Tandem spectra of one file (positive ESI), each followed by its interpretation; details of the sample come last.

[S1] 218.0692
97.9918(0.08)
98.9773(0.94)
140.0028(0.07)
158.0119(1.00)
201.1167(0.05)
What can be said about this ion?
Reads as calcium adduct ion (CaC7H16NO4+). Confidence 0.62. Retention 1.0 min.

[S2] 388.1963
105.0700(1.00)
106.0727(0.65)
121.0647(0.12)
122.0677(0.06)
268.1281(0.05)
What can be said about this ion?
Small ions: 105.0700 C8H9+. Retention 0.5 min.

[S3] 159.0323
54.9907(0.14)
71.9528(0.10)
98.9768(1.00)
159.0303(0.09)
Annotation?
Likely inorganic or metal-containing ion. Confidence 0.80. Retention 0.9 min.

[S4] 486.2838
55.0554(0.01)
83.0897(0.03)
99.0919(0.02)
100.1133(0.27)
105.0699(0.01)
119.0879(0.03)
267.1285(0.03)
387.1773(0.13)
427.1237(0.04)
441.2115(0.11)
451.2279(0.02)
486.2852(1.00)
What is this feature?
Small ions: 100.1133 C6H14N+, 99.0919 C5H11N2+. Retention 0.7 min.

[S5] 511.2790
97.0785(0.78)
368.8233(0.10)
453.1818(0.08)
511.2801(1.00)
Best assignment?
Best ion formula, uncertain: C29H39N2O6+. Retention 0.7 min.

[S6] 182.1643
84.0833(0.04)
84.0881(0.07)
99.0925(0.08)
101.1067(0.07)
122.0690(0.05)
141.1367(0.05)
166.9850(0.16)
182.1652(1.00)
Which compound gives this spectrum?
Small ions: 101.1067 C5H13N2+, 99.0925 C5H11N2+. Retention 1.2 min.

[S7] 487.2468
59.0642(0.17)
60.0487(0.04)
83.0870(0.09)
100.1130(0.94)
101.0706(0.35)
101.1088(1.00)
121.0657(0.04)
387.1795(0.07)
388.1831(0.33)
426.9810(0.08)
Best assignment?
Small ions: 101.0706 C4H9N2O+, 100.1130 C6H14N+. Retention 0.6 min.

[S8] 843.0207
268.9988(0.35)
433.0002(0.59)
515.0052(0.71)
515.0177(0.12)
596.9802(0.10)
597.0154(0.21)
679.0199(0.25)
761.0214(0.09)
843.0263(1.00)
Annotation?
Reads as salt cluster ion (C20H30O20Na11+). Confidence 0.83. Retention 0.4 min.

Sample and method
Method: positive mode
Run type: standard
Material: lipid standards
Title: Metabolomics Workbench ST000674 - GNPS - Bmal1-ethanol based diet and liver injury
